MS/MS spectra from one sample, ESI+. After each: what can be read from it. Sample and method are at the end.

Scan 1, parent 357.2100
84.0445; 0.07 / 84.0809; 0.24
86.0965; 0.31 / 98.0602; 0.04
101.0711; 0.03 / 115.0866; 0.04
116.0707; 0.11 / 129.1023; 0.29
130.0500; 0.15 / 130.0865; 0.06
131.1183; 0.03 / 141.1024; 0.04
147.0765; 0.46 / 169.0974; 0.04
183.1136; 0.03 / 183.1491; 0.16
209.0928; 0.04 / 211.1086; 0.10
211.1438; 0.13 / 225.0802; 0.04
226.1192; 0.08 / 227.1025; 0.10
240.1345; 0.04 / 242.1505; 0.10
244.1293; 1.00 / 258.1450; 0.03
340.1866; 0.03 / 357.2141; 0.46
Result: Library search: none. Formula candidates: C14H30N4NaO5+ (97% of fragment height). Low-mass fragments fit 147.0765 C5H11N2O3+, 130.0865 C6H12NO2+, 130.0500 C5H8NO3+, 129.1023 C6H13N2O+, 116.0707 C5H10NO2+, 86.0965 C5H12N+, 84.0809 C5H10N+, 84.0445 C4H6NO+. Observed at 47 s.

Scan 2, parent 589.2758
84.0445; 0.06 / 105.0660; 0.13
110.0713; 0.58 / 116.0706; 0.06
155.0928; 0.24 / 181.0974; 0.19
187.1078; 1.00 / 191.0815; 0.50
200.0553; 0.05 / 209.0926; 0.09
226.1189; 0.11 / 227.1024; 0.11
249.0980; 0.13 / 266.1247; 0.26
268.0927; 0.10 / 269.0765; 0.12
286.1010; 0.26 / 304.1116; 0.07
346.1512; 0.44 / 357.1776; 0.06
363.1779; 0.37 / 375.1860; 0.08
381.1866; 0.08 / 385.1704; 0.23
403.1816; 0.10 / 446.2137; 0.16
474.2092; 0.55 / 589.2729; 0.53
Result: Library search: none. Formula: undetermined. Low-mass fragments fit 155.0928 C6H11N4O+, 116.0706 C5H10NO2+, 110.0713 C5H8N3+, 105.0660 C3H9N2O2+, 84.0445 C4H6NO+. Observed at 40 s.

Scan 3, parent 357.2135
84.0446; 0.04 = C4H6NO+ / 84.0810; 0.14 = C5H10N+
86.0966; 0.11 = C5H12N+ / 129.1023; 0.24 = C6H13N2O+
130.0500; 0.12 = C5H8NO3+ / 130.0865; 0.04
141.1023; 0.04 / 147.0765; 0.41 = C5H11N2O3+
147.1128; 0.03 / 183.1494; 0.14 = C10H19N2O+
211.1088; 0.03 / 211.1443; 0.14 = C11H19N2O2+
227.1028; 0.08 = C10H15N2O4+ / 240.1348; 0.05 = C11H18N3O3+
244.1294; 1.00 = C10H18N3O4+ / 357.2136; 0.38 = C16H29N4O5+ (precursor)
Result: [M+H]+ of C16H28N4O5; a weak lead is Ile-Pro-Gln, CCC(C)C(N)C(=O)N1CCCC1C(=O)NC(CCC(N)=O)C(=O)O or something close to it. Estimated probability 0.50. Observed at 41 s.
Possible structures for C16H28N4O5 [M+H]+ (probability): Ile-Pro-Gln, CCC(C)C(N)C(=O)N1CCCC1C(=O)NC(CCC(N)=O)C(=O)O 12% | Leu-Pro-Gln, CC(C)CC(N)C(=O)N1CCCC1C(=O)NC(CCC(N)=O)C(=O)O 12% | something else 76%

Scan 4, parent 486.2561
86.0966; 0.36 = C5H12N+ / 131.1180; 0.16 = C6H15N2O+
148.0605; 0.04 / 208.0966; 0.05 = C11H14NO3+
225.1239; 0.05 = C11H17N2O3+ / 242.1501; 0.09 = C11H20N3O3+
245.1134; 1.00 = C10H17N2O5+
Result: Best ion formula, uncertain: C21H36N5O8+. Estimated probability 0.82. Observed at 41 s.

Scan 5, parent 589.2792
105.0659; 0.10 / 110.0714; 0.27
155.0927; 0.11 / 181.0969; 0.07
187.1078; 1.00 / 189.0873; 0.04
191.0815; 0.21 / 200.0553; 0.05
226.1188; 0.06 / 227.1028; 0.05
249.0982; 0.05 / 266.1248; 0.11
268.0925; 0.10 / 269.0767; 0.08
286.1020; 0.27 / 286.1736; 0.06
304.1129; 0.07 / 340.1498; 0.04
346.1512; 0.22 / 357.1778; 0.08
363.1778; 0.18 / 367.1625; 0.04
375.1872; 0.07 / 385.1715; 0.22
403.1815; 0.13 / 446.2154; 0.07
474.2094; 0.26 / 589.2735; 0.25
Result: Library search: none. Formula: undetermined. Low-mass fragments fit 155.0927 C6H11N4O+, 110.0714 C5H8N3+, 105.0659 C3H9N2O2+. Observed at 43 s.

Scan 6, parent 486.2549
84.0810; 0.04 / 86.0966; 0.40 = C5H12N+
129.1023; 0.03 / 131.1179; 0.15 = C6H15N2O+
208.0964; 0.06 = C11H14NO3+ / 225.1234; 0.05 = C11H17N2O3+
242.1499; 0.09 = C11H20N3O3+ / 245.1132; 1.00 = C10H17N2O5+
486.2492; 0.05
Result: Best ion formula, uncertain: C21H36N5O8+. Estimated probability 0.82. Observed at 46 s.

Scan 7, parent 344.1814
84.0445; 0.05 = C4H6NO+ / 102.0550; 0.15 = C4H8NO2+
116.0707; 1.00 = C5H10NO2+ / 118.0862; 0.05 = C5H12NO2+
181.0972; 0.06 = C9H13N2O2+ / 183.1129; 0.07 = C9H15N2O2+
199.1078; 0.12 = C9H15N2O3+ / 201.1234; 0.52 = C9H17N2O3+
209.0922; 0.06 = C10H13N2O3+ / 227.1028; 0.23 = C10H15N2O4+
229.1184; 0.41 = C10H17N2O4+ / 344.1812; 0.05 = C15H26N3O6+ (precursor)
Result: [M+H]+ of C15H25N3O6; a weak lead is Val-Glu-Pro, CC(C)C(N)C(=O)NC(CCC(=O)O)C(=O)N1CCCC1C(=O)O or something close to it. Class: Carboxylic acids and derivatives. Estimated probability 0.64. Observed at 31 s.
Possible structures for C15H25N3O6 [M+H]+ (probability): Val-Glu-Pro, CC(C)C(N)C(=O)NC(CCC(=O)O)C(=O)N1CCCC1C(=O)O 64% | Glu-Val-Pro, CC(C)C(NC(=O)C(N)CCC(=O)O)C(=O)N1CCCC1C(=O)O 7% | something else 29%

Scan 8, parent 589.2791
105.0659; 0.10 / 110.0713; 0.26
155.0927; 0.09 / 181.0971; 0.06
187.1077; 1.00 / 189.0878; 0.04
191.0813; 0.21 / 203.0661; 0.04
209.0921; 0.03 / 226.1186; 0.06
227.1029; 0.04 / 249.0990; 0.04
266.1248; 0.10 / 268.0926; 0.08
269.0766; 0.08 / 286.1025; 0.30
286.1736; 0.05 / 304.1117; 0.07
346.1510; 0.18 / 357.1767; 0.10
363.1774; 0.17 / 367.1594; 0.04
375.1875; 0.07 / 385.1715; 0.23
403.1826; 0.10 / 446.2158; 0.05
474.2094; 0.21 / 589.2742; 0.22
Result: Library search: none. Formula: undetermined. Low-mass fragments fit 155.0927 C6H11N4O+, 110.0713 C5H8N3+, 105.0659 C3H9N2O2+. Observed at 49 s.

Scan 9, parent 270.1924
98.0601; 0.06 = C5H8NO+ / 183.1492; 0.24 = C10H19N2O+ loss of C2H5N3O
210.1602; 0.03 = C11H20N3O+ loss of CH4N2O / 211.1442; 0.83 = C11H19N2O2+ loss of CH5N3
253.1659; 0.15 = C12H21N4O2+ loss of NH3 / 270.1924; 1.00 = C12H24N5O2+ (precursor)
Result: [M+H]+ of C12H23N5O2; a weak lead is cyclo(L-Leu-Arg), CC(C)CC1NC(=O)C(CCCNC(=N)N)NC1=O or something close to it. Class: Carboxylic acids and derivatives. Estimated probability 0.51. Observed at 51 s.
Possible structures for C12H23N5O2 [M+H]+ (probability): cyclo(L-Leu-Arg), CC(C)CC1NC(=O)C(CCCNC(=N)N)NC1=O 36% | CCC(C)C1NC(=O)C(CCCNC(=N)N)NC1=O (in silico) 8% | something else 56%

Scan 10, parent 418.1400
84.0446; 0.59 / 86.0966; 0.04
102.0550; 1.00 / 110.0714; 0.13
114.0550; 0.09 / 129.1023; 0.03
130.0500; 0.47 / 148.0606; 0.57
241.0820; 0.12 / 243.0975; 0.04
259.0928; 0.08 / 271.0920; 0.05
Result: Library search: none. Formula candidates: C23H20N3O5+ (90% of fragment height). If right, neutral C23H19N3O5, [M+H]+. Assuming C23H20N3O5+: main product ions: 241.0820 C10H13N2O5+, 148.0606 C5H10NO4+, 130.0500 C5H8NO3+, 114.0550 C5H8NO2+, 110.0714 C5H8N3+, 102.0550 C4H8NO2+, 84.0446 C4H6NO+. Observed at 50 s.

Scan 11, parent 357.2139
84.0445; 0.06 = C4H6NO+ / 84.0809; 0.13 = C5H10N+
86.0965; 0.12 = C5H12N+ / 129.1022; 0.17 = C6H13N2O+
130.0499; 0.13 = C5H8NO3+ / 130.0864; 0.05 = C6H12NO2+
141.1024; 0.06 = C7H13N2O+ / 147.0764; 0.44 = C5H11N2O3+
147.1126; 0.03 / 148.0605; 0.04
182.1008; 0.05 / 183.1492; 0.14 = C10H19N2O+
210.0957; 0.03 / 211.1085; 0.05 = C10H15N2O3+
211.1441; 0.14 = C11H19N2O2+ / 227.1026; 0.09 = C10H15N2O4+
229.1547; 0.04 / 244.1292; 1.00 = C10H18N3O4+
357.2133; 0.36 = C16H29N4O5+ (precursor)
Result: [M+H]+ of C16H28N4O5; a weak lead is Ile-Pro-Gln, CCC(C)C(N)C(=O)N1CCCC1C(=O)NC(CCC(N)=O)C(=O)O or something close to it. Estimated probability 0.50. Observed at 35 s.
Possible structures for C16H28N4O5 [M+H]+ (probability): Ile-Pro-Gln, CCC(C)C(N)C(=O)N1CCCC1C(=O)NC(CCC(N)=O)C(=O)O 12% | Leu-Pro-Gln, CC(C)CC(N)C(=O)N1CCCC1C(=O)NC(CCC(N)=O)C(=O)O 12% | something else 76%

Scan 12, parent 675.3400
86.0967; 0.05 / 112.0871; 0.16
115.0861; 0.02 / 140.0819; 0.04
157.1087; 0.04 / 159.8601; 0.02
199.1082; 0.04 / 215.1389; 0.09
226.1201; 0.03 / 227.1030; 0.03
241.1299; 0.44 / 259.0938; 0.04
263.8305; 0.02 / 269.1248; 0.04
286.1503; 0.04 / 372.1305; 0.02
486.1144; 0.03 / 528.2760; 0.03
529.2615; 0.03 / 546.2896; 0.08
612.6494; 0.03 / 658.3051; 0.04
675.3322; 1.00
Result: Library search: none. Formula candidates: C25H51N6O15+ (82% of fragment height). Low-mass fragments fit 157.1087 C6H13N4O+, 140.0819 C6H10N3O+, 115.0861 C5H11N2O+, 112.0871 C5H10N3+, 86.0967 C5H12N+. Observed at 43 s.

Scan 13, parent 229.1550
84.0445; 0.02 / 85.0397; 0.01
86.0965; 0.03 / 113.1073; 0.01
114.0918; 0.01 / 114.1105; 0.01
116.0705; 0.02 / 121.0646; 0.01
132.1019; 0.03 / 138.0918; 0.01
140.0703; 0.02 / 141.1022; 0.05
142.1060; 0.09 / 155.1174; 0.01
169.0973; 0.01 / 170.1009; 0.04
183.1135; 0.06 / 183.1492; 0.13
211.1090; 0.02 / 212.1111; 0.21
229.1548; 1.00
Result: Composition C11H21N2O3+; not identified further. May be an in-source fragment. Observed at 39 s.

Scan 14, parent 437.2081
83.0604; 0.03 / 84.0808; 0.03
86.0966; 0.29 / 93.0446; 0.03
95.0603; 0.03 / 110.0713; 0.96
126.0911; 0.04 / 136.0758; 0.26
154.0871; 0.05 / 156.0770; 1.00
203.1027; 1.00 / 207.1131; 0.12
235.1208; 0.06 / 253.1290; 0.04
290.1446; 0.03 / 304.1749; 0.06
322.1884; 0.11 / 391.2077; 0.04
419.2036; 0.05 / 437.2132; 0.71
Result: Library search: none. Formula: undetermined. Low-mass fragments fit 156.0770 C6H10N3O2+, 136.0758 C8H10NO+, 110.0713 C5H8N3+, 86.0966 C5H12N+. Observed at 41 s.

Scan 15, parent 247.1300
84.0445; 0.10 = C4H6NO+ / 86.0965; 1.00 = C5H12N+
88.0394; 0.31 = C3H6NO2+ / 98.0237; 0.06 = C4H4NO2+
102.0550; 0.03 / 104.0528; 0.19
110.0237; 0.04 = C5H4NO2+ / 113.1073; 0.03
116.0706; 0.29 = C5H10NO2+ / 118.0862; 0.11 = C5H12NO2+
132.1019; 0.54 = C6H14NO2+ / 141.1022; 0.23 = C7H13N2O+
155.1178; 0.13 = C8H15N2O+ loss of C2H4O4 / 156.1020; 0.11 = C8H14NO2+ loss of C2H5NO3
166.0863; 0.21 = C9H12NO2+ loss of CH7NO3 / 167.0907; 0.05
181.0610; 0.10 = C8H9N2O3+ loss of C2H10O2 / 181.0970; 0.12 = C9H13N2O2+ loss of CH6O3
183.1129; 0.52 = C9H15N2O2+ loss of CH2O2 + H2O / 184.0968; 0.07 = C9H14NO3+ loss of CH5NO2
187.1077; 0.13 = C8H15N2O3+ loss of C2H4O2 / 199.0711; 0.04
201.1233; 0.94 = C9H17N2O3+ loss of CH2O2 / 212.0919; 0.16 = C10H14NO4+ loss of H2O + NH3
213.0951; 0.05 / 229.1184; 0.14 = C10H17N2O4+ loss of H2O
247.1291; 0.17 = C10H19N2O5+ (precursor)
Result: [M+H]+ of C10H18N2O5; a weak lead is aspartylleucine, CC(C)CC(NC(=O)C(N)CC(=O)O)C(=O)O or something close to it. Class: Carboxylic acids and derivatives. Estimated probability 0.63. Observed at 37 s.
Possible structures for C10H18N2O5 [M+H]+ (probability): aspartylleucine, CC(C)CC(NC(=O)C(N)CC(=O)O)C(=O)O 63% | Asp-Ile, CCC(C)C(NC(=O)C(N)CC(=O)O)C(=O)O 8% | something else 29%

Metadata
Organism: Bacillus
Instrument: Q Exactive
Run details: strain: 6639; setting: 37 C incubation; medium: M solid medium
Title: Bacillus 6639
MassIVE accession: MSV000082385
